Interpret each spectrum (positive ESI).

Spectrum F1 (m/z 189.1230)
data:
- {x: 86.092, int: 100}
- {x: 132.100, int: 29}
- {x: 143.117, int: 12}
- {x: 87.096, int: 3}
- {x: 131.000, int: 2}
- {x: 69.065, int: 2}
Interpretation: Mass differences fit CH2O2 to 143.117. Ion formula probably C8H17N2O3+. This scan alone may not settle the call. Much of the strong signal is not assigned to this ion. tR 1.0 min.

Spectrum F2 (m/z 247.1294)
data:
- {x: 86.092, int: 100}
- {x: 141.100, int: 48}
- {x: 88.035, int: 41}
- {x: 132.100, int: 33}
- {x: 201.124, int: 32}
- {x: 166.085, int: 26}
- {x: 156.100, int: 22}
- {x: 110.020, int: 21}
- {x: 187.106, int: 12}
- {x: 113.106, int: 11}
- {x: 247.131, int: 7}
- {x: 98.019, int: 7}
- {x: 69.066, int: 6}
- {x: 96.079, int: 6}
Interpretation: Mass differences fit C2H4O2 to 187.106. Composition C10H19N2O5+; not identified further. This scan alone may not settle the call. tR 1.0 min.

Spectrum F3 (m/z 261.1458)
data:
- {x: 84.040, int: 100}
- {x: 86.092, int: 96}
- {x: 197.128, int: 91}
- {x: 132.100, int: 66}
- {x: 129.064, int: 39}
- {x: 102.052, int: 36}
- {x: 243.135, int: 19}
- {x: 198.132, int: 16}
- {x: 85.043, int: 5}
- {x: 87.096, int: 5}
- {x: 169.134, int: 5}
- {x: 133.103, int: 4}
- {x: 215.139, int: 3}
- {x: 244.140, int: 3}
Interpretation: Mass differences fit CH2O2 + H2O to 197.128. Composition C11H21N2O5+; not identified further. This scan alone may not settle the call. tR 1.0 min.

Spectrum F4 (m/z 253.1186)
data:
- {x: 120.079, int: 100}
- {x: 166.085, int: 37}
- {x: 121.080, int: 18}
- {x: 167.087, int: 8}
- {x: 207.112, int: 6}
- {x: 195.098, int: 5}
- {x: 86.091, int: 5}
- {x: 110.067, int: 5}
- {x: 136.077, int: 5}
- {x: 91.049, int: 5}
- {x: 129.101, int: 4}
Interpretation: Tentatively Ser-phe, NC(CO)C(=O)NC(Cc1ccccc1)C(=O)O or a related isomer (C12H16N2O4, [M+H]+). Likely class: Carboxylic acids and derivatives. tR 1.5 min.
Candidates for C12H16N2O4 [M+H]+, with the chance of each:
  67% Ser-phe, NC(CO)C(=O)NC(Cc1ccccc1)C(=O)O
  33% not listed

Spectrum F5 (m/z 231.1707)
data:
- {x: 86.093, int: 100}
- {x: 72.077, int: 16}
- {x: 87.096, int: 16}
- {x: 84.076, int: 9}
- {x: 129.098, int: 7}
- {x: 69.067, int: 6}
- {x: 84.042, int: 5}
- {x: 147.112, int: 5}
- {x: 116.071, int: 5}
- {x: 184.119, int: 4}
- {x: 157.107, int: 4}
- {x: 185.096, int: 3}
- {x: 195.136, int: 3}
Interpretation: Ion formula probably C11H23N2O3+. This scan alone may not settle the call. Much of the strong signal is not assigned to this ion. tR 1.5 min.

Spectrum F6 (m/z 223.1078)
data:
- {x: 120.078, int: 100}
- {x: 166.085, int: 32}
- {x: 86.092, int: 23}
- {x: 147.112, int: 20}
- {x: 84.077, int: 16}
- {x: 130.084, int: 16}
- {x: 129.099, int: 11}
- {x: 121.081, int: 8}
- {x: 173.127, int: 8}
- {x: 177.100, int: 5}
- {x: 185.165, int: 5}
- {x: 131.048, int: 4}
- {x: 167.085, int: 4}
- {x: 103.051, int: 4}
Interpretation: [M+H]+ of C11H14N2O3; probably Glycyl-phenylalanine, NCC(=O)NC(Cc1ccccc1)C(=O)O or a near isomer. Likely class: Carboxylic acids and derivatives. This scan alone may not settle the call. tR 1.5 min.
Candidates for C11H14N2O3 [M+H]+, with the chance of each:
  87% Glycyl-phenylalanine, NCC(=O)NC(Cc1ccccc1)C(=O)O
  13% not listed

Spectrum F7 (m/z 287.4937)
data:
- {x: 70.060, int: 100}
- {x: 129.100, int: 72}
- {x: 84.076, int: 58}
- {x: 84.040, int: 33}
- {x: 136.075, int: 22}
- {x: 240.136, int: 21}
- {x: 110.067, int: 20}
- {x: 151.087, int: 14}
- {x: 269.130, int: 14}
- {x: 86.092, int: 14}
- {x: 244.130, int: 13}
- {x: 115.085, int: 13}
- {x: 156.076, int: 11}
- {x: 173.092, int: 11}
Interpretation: No annotation. tR 1.5 min.

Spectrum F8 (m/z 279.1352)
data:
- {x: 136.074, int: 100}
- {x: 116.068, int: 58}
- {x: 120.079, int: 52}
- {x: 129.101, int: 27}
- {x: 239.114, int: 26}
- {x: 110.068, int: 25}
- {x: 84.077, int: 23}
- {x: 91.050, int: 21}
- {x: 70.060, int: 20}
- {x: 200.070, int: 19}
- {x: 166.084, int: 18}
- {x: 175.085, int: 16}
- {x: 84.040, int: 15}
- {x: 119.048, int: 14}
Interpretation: Composition C14H19N2O4+; not identified further. This scan alone may not settle the call. tR 1.6 min.

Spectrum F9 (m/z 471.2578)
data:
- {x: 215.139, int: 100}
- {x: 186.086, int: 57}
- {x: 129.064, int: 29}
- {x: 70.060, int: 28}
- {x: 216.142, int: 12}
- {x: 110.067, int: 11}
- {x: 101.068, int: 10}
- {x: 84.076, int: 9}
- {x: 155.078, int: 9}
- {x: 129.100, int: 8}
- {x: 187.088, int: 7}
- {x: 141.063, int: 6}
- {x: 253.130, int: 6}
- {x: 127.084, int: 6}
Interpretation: C20H35N6O7+; most likely C20H34N6O7 as [M+H]+. No structure assigned. Likely class: Polypeptides. tR 2.9 min.

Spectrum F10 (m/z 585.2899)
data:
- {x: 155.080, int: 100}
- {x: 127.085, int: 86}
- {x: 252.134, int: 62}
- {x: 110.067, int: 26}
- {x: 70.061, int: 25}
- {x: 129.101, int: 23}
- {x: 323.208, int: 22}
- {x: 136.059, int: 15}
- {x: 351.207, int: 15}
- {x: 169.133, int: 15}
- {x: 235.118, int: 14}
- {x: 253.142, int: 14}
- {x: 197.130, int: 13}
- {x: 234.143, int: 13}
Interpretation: Ion formula probably C25H41N6O10+. tR 2.9 min.
Candidates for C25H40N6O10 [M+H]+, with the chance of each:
  18% CC(C)C(NC(=O)C1CCCN1C(=O)C1CCCN1C(=O)CN)C(=O)NC(CO)C(=O)NC(CCC(=O)O)C(=O)O (in silico)
  82% not listed

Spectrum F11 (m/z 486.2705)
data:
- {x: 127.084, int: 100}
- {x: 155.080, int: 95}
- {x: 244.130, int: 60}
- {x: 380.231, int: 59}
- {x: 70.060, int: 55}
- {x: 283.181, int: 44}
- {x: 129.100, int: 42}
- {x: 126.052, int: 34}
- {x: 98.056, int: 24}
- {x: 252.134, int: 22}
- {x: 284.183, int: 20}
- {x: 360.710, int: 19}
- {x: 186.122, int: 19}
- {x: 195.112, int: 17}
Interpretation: No confident match or formula. tR 2.9 min.

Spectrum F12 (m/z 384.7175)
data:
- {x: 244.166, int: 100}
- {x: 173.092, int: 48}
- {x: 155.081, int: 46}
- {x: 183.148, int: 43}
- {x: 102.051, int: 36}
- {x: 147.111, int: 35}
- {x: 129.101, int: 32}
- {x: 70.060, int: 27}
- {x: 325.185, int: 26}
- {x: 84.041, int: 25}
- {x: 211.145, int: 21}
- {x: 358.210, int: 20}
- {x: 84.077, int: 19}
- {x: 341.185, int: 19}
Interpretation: By mass alone: 147.111 C6H15N2O2+. tR 2.9 min.

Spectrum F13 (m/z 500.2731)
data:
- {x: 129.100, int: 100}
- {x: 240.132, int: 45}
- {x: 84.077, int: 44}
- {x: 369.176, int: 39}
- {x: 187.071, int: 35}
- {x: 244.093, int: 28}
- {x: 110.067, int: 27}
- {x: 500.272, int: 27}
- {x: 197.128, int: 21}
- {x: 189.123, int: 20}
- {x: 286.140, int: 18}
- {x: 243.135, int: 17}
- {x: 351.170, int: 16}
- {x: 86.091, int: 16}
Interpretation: Ion formula probably C22H38N5O8+. This scan alone may not settle the call. tR 3.0 min.

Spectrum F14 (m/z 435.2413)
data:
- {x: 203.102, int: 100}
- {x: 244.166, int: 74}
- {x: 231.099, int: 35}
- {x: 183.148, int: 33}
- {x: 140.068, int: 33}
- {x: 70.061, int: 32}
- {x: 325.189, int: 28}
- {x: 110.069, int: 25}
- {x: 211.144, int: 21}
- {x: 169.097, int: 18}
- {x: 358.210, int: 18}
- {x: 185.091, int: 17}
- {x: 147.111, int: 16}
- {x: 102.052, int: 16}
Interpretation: Probably not a sample metabolite as such: magnesium adduct ion, MgC15H38N3O8Na+. tR 3.0 min.

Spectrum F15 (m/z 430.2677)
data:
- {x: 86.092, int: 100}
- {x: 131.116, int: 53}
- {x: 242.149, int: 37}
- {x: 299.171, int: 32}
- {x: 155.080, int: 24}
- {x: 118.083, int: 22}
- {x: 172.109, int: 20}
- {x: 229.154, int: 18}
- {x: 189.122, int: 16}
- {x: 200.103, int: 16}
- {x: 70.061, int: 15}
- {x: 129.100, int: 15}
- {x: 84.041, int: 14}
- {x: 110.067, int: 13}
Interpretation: Ion formula probably C19H36N5O6+. tR 3.1 min.

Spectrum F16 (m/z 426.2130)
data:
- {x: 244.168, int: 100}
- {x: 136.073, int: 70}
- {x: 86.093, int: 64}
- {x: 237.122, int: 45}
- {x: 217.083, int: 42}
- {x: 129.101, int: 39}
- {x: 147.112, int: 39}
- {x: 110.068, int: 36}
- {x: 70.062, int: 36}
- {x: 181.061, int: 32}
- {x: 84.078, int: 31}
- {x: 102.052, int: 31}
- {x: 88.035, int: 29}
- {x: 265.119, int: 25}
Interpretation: By mass alone: 147.112 C6H15N2O2+. tR 3.1 min.

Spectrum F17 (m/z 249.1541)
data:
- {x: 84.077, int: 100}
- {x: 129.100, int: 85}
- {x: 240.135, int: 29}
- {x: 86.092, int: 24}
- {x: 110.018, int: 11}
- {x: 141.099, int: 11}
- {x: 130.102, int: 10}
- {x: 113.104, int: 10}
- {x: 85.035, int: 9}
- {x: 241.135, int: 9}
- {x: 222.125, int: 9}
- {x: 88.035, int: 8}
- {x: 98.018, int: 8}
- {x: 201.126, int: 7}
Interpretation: No annotation. tR 3.1 min.

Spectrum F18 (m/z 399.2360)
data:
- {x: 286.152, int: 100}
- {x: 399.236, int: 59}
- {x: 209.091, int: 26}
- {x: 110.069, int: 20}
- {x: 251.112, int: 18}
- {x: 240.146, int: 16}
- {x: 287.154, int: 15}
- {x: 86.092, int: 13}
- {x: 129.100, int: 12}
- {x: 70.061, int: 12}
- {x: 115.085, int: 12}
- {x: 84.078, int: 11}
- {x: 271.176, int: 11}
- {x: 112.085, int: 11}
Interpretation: C17H31N6O5+; most likely C17H30N6O5 as [M+H]+. No structure assigned. This scan alone may not settle the call. tR 3.1 min.

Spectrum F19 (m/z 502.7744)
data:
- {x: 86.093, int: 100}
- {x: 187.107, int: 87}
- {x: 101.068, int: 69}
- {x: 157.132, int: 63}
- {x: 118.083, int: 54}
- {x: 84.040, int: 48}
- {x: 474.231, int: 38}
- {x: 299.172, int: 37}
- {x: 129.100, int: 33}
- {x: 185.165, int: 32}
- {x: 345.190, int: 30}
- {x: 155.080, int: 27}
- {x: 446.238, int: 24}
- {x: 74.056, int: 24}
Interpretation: No confident match or formula. tR 3.2 min.

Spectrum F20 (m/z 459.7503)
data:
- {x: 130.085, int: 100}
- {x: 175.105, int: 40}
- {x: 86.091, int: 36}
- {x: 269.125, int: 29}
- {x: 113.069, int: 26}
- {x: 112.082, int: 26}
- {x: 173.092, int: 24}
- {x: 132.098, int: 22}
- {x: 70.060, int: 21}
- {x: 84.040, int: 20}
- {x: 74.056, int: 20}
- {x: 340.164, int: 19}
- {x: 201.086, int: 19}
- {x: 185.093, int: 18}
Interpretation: Not annotated. tR 3.2 min.

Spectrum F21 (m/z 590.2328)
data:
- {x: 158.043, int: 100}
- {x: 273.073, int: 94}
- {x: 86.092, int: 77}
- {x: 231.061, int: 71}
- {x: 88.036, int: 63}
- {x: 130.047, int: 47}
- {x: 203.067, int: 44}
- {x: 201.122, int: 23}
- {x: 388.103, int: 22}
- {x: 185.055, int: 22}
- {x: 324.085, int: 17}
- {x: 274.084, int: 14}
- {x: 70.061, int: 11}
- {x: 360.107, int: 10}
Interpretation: C23H36N5O13+; most likely C23H35N5O13 as [M+H]+. No structure assigned. Likely class: Carboxylic acids and derivatives. This scan alone may not settle the call. tR 3.3 min.
Candidates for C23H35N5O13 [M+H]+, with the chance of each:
  15% CCC(C)C(NC(=O)C(CC(=O)O)NC(=O)C(CC(=O)O)NC(=O)C(CC(=O)O)NC(C)=O)C(=O)NC(C)C(=O)O (in silico)
  85% not listed

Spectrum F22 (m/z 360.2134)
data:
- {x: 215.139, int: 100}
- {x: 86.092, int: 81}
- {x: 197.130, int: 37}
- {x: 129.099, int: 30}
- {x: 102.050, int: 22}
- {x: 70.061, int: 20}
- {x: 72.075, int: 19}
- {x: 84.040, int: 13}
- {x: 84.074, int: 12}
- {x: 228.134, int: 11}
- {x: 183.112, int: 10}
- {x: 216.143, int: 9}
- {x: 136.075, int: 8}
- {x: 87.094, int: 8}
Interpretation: Composition C16H30N3O6+; not identified further. This scan alone may not settle the call. tR 3.3 min.

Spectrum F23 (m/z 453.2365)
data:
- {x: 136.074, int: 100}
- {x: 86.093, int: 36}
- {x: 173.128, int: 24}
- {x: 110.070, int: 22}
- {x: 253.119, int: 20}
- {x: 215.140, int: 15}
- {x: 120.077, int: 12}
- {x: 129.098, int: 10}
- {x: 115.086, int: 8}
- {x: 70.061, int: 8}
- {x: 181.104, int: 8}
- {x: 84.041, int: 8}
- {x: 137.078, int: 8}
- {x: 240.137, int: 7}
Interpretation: Tentatively CC(C)CC(NC(=O)C(N)CO)C(=O)NC(Cc1ccc(O)cc1)C(=O)NC(C)C(=O)O or a related isomer (C21H32N4O7, [M+H]+). Likely class: Polypeptides. tR 3.3 min.
Candidates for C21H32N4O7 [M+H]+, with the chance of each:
  20% CC(C)CC(NC(=O)C(N)CO)C(=O)NC(Cc1ccc(O)cc1)C(=O)NC(C)C(=O)O
  5% CCC(C)C(NC(=O)C(N)CO)C(=O)NC(Cc1ccc(O)cc1)C(=O)NC(C)C(=O)O (in silico)
  75% not listed

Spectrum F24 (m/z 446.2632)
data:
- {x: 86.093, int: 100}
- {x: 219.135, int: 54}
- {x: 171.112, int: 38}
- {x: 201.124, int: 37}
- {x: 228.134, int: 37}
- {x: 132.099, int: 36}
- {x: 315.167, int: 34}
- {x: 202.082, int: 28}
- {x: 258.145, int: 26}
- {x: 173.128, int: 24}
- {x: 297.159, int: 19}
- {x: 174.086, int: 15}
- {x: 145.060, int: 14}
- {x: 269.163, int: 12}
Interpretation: Ion formula probably C19H36N5O7+. tR 3.3 min.

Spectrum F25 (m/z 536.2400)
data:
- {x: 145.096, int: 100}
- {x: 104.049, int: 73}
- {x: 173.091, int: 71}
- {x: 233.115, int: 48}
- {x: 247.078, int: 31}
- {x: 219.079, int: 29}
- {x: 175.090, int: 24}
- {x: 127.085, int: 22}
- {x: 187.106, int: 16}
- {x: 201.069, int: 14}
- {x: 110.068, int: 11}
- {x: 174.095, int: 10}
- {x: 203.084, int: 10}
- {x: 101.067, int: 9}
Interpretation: Ion formula probably C21H38N5O9S+. tR 3.3 min.

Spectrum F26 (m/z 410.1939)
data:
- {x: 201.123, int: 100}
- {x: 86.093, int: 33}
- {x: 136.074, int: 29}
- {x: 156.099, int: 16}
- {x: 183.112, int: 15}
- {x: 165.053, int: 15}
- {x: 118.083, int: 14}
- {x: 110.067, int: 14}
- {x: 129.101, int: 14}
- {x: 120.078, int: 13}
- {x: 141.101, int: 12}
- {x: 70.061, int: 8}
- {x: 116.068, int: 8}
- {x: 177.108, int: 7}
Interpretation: Tentatively Asp-Ile-Tyr, CCC(C)C(NC(=O)C(N)CC(=O)O)C(=O)NC(Cc1ccc(O)cc1)C(=O)O or a related isomer (C19H27N3O7, [M+H]+). Likely class: Polypeptides. tR 3.3 min.
Candidates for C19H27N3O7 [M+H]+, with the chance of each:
  32% Asp-Ile-Tyr, CCC(C)C(NC(=O)C(N)CC(=O)O)C(=O)NC(Cc1ccc(O)cc1)C(=O)O
  8% Asp-Leu-Tyr, CC(C)CC(NC(=O)C(N)CC(=O)O)C(=O)NC(Cc1ccc(O)cc1)C(=O)O
  60% not listed

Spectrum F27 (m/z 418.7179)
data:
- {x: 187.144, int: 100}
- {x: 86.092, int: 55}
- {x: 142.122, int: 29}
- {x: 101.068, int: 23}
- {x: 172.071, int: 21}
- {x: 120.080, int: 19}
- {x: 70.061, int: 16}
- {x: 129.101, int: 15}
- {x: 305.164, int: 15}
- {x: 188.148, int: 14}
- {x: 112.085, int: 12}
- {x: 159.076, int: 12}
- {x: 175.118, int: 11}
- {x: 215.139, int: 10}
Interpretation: Unknown. tR 3.4 min.

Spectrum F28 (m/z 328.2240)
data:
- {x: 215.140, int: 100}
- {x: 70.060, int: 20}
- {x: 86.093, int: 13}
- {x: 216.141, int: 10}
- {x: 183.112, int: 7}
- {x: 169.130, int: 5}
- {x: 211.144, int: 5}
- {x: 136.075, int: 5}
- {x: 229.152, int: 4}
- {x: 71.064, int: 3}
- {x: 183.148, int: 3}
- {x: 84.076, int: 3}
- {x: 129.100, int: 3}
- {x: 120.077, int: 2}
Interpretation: Tentatively Ile-Pro-Val, CCC(C)C(N)C(=O)N1CCCC1C(=O)NC(C(=O)O)C(C)C or a related isomer (C16H29N3O4, [M+H]+). tR 3.4 min.
Candidates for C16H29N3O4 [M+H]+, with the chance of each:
  27% Ile-Pro-Val, CCC(C)C(N)C(=O)N1CCCC1C(=O)NC(C(=O)O)C(C)C
  13% Leu-Pro-Val, CC(C)CC(N)C(=O)N1CCCC1C(=O)NC(C(=O)O)C(C)C
  60% not listed

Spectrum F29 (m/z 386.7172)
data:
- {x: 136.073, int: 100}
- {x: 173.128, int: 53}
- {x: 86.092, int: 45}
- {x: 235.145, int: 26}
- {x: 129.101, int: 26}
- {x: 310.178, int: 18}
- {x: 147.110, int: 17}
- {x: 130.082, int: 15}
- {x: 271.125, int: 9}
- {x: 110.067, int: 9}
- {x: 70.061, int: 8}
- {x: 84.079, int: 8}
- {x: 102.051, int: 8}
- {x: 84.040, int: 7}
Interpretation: Not annotated. tR 3.4 min.

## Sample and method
Species: Homo sapiens
MS platform: maXis
Study design: Longitudinal sputum samples from six adults with cystic fibrosis were collected over about a year through stable periods, exacerbations and antibiotic treatment. The study examines how the microbiome and metabolome change over time and across disease states.
This injection: clinical group: cystic fibrosis; material: sputum; extract: ethyl acetate and methanol; method: Bruker maXis Impact II, C18 reversed-phase LC-MS/MS
Dataset: Longitudinal CF Sputum Samples
Tags: Cystic Fibrosis
